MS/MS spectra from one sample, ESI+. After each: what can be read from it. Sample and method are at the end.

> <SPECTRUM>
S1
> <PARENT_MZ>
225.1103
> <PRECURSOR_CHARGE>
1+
pk 95.0491 0.071 [C6H7O+]
pk 95.0855 0.045 [C7H11+]
pk 99.0440 0.078 [C5H7O2+]
pk 109.0649 0.046 [C7H9O+]
pk 113.9636 0.044
pk 161.9697 0.057
pk 165.0547 0.054
pk 165.0909 0.045 [C10H13O2+ (H5NaO2 lost)]
pk 167.0700 0.044
pk 178.0856 0.058
pk 184.9700 0.051
pk 207.1000 0.056 [C10H16NaO3+ (H2O lost)]
pk 207.1375 0.088
pk 225.1093 1.000 [C10H18NaO4+ (precursor)]
Call: Best ion formula, uncertain: C10H18NaO4+. A better scan would help confirm this. It comes off at 0.5 min.

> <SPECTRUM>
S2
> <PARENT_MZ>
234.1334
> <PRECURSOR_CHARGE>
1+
pk 86.0600 0.376
pk 95.0490 0.240 [C6H7O+]
pk 99.0441 0.457 [C5H7O2+]
pk 113.0597 0.205 [C6H9O2+]
pk 113.9636 1.000
pk 131.9741 0.702
pk 139.0753 0.248 [C8H11O2+ (C2H9NO3 lost)]
pk 153.0910 0.278 [C9H13O2+ (CH7NO3 lost)]
pk 163.0753 0.224 [C10H11O2+ (H9NO3 lost)]
pk 181.0856 0.587 [C10H13O3+ (2 H2O + NH3 lost)]
pk 193.9302 0.332
pk 199.0963 0.664 [C10H15O4+ (H2O + NH3 lost)]
pk 207.0307 0.226
pk 211.9429 0.361
Call: Composition C10H20NO5+; not identified further. It comes off at 0.6 min.

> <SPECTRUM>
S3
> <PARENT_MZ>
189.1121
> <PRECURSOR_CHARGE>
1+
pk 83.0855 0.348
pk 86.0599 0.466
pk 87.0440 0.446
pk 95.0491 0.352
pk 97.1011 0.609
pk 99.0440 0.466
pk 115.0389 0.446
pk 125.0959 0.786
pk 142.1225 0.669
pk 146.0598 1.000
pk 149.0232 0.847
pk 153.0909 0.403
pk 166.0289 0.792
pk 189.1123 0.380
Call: Precursor loses 2 H2O to 153.0909, CH2O2 + H2O to 125.0959. By mass alone: 125.0959 C8H13O+, 115.0389 C5H7O3+, 99.0440 C5H7O2+, 97.1011 C7H13+, 87.0440 C4H7O2+, 83.0855 C6H11+. It comes off at 0.6 min.

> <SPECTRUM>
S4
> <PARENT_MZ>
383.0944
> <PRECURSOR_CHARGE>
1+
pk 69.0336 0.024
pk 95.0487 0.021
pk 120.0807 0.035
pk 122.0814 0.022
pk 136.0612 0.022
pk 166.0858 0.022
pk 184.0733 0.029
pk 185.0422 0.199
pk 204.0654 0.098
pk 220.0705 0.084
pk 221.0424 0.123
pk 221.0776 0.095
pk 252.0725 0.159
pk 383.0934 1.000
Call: Precursor loses C6H10O5 to 221.0424. By mass alone: 136.0612 C5H6N5+, 122.0814 C4H12NO3+, 120.0807 C8H10N+, 95.0487 C6H7O+, 69.0336 C4H5O+. Commonly read as 120.0807 (phenylalanine immonium), though other structures fit. It comes off at 0.5 min.

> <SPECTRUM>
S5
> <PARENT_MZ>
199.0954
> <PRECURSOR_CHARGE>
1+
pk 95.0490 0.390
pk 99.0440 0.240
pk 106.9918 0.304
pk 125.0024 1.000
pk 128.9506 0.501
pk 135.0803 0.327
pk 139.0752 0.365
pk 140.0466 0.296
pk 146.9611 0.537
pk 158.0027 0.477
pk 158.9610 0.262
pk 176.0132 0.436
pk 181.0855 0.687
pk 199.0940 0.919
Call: Precursor loses H2O to 181.0855, C2H4O2 to 139.0752, CH2O2 + H2O to 135.0803. By mass alone: 135.0803 C9H11O+, 99.0440 C5H7O2+, 95.0490 C6H7O+. It comes off at 0.6 min.

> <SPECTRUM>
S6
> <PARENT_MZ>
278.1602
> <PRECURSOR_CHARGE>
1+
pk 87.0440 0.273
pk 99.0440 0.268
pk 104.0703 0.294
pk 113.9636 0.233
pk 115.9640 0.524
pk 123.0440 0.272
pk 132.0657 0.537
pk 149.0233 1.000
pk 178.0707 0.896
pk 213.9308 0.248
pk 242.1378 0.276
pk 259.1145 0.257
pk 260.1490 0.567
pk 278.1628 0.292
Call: Precursor loses H2O to 260.1490. By mass alone: 132.0657 C5H10NO3+, 104.0703 C4H10NO2+, 99.0440 C5H7O2+, 87.0440 C4H7O2+. It comes off at 0.6 min.

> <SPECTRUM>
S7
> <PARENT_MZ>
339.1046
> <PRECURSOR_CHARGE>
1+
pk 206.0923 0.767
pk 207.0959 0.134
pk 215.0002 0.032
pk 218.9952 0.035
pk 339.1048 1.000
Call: Composition C14H20NaO8+; not identified further. It comes off at 0.6 min.

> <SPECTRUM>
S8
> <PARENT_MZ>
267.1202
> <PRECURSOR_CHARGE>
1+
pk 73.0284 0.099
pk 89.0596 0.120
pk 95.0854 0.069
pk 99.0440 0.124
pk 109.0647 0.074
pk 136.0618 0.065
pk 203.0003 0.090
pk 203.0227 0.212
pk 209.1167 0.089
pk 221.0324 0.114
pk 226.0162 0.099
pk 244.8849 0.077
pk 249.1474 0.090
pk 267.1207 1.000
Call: By mass alone: 136.0618 C5H6N5+, 109.0647 C7H9O+, 99.0440 C5H7O2+, 95.0854 C7H11+, 89.0596 C4H9O2+, 73.0284 C3H5O2+. Commonly read as 136.0618 (protonated adenine), 89.0596 (polyethylene glycol unit), though other structures fit. It comes off at 0.6 min.

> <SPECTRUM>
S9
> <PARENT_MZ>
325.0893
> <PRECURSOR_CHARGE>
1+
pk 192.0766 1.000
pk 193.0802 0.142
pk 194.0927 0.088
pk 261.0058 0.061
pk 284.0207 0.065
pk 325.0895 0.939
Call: Composition C13H18NaO8+; not identified further. This ion alone may not settle the call. It comes off at 0.5 min.

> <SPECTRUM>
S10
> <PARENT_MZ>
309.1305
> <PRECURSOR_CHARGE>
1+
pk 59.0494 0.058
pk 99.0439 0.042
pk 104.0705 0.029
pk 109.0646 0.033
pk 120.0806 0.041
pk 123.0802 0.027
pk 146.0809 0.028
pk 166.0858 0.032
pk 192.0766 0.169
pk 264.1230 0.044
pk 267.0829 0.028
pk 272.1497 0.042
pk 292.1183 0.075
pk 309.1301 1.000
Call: Precursor loses C3H6 to 267.0829. By mass alone: 146.0809 C6H12NO3+, 123.0802 C8H11O+, 120.0806 C8H10N+, 109.0646 C7H9O+, 104.0705 C4H10NO2+, 99.0439 C5H7O2+, 59.0494 C3H7O+. Commonly read as 120.0806 (phenylalanine immonium), though other structures fit. It comes off at 0.5 min.

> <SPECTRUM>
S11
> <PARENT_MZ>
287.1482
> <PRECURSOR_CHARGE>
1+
pk 69.0335 0.072 [C4H5O+]
pk 113.0596 1.000 [C6H9O2+]
pk 116.0704 0.061
pk 268.1544 0.067
Call: [M+H]+ of C14H22O6; a weak lead is C=C(C)C(=O)OCCOCCOCCOC(=O)C(=C)C or something close to it. It comes off at 0.5 min.
Possible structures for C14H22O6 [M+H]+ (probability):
- C=C(C)C(=O)OCCOCCOCCOC(=O)C(=C)C (0.40)
- something else (0.60)

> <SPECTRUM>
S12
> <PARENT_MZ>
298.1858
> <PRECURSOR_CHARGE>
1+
pk 85.0283 0.406 [C4H5O2+]
pk 87.0439 0.516 [C4H7O2+]
pk 89.0596 0.529 [C4H9O2+]
pk 99.0441 0.347 [C5H7O2+]
pk 103.0390 0.629 [C4H7O3+]
pk 133.0861 0.393 [C6H13O3+]
pk 152.0564 0.889
pk 166.0724 0.839
pk 207.1225 0.355 [C9H19O5+ (C3H9NO2 lost)]
pk 215.0004 0.307
pk 235.1168 0.457 [C10H19O6+ (C2H9NO lost)]
pk 253.1278 1.000 [C10H21O7+ (C2H7N lost)]
pk 256.2631 0.301
pk 280.1178 0.714
Call: Composition C12H28NO7+; not identified further. A better scan would help confirm this. It comes off at 0.5 min.

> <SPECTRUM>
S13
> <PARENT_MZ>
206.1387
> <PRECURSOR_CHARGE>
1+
pk 74.0236 0.149 [C2H4NO2+]
pk 76.0756 1.000 [C3H10NO+]
pk 99.0441 0.145 [C5H7O2+]
pk 102.0549 0.403 [C4H8NO2+ from *C(=O)NCCCO]
pk 120.0807 0.377 [C8H10N+ (CH10O4 lost)]
pk 125.0595 0.115 [C7H9O2+ (C2H11NO2 lost)]
pk 132.0654 0.862 [C5H10NO3+ from *C(O)C(=O)NCCCO]
pk 147.0437 0.114
pk 149.0959 0.108
pk 166.0860 0.145
pk 170.1173 0.182 [C9H16NO2+ (2 H2O lost)]
pk 171.0650 0.174
pk 188.1280 0.403 [C9H18NO3+ (H2O lost)]
pk 206.1384 0.912 [C9H20NO4+ (precursor)]
Call: Likely Dexpanthenol, CC(C)(CO)C(O)C(=O)NCCCO (C9H19NO4, [M+H]+). Class: Fatty Acyls. It comes off at 0.5 min.
Possible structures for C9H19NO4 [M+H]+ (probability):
- Dexpanthenol, CC(C)(CO)C(O)C(=O)NCCCO (0.78)
- something else (0.22)

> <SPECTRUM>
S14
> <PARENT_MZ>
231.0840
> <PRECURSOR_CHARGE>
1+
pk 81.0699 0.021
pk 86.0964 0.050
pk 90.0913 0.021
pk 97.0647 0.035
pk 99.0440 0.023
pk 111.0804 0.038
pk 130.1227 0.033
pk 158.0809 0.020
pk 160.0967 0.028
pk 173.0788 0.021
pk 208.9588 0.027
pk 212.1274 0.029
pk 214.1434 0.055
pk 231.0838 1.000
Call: By mass alone: 158.0809 C7H12NO3+, 81.0699 C6H9+. It comes off at 0.5 min.

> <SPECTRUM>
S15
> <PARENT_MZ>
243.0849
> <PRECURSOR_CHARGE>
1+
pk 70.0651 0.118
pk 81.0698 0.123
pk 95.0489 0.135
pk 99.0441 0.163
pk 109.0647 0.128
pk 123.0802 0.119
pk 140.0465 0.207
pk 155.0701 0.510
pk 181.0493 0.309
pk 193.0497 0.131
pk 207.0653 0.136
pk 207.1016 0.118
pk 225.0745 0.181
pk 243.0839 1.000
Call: Precursor loses H2O to 225.0745. By mass alone: 155.0701 C8H11O3+, 123.0802 C8H11O+, 109.0647 C7H9O+, 99.0441 C5H7O2+, 95.0489 C6H7O+, 81.0698 C6H9+, 70.0651 C4H8N+. Commonly read as 70.0651 (proline immonium), though other structures fit. Candidate ion formulas, none certain: C10H12N4NaO2+, score 0.09. It comes off at 0.6 min.

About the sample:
Source given for the study: built environment
Mass spectrometer: Q Exactive
Material: cloth surface swab
Method: C18 positive ESI Q Exactive Plus
Surface location: couch_Rarmrest
Extract: 50% ethanol
Setting: teaching building
Study: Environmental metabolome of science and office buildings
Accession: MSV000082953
